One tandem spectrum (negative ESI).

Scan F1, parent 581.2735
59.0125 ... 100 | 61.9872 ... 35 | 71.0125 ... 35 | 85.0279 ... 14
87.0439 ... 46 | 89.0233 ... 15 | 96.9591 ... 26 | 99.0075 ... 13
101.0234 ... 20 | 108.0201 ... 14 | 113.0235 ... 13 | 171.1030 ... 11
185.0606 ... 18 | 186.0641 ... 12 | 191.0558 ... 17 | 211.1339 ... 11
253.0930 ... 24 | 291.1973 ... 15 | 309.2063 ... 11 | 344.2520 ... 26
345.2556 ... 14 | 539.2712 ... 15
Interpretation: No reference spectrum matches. Candidate ion formulas, none certain: C27H42N4O8P- 0.13. Small ions: 171.1030 C9H15O3-, 108.0201 C4H2N3O-. Energy setting: 27.5.

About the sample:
Source given for the study: Artocarpus heterophyllus
Instrument: Q Exactive
Study: Reference metabolome of Artocarpus heterophyllus, several tissues, redundant spectra removed
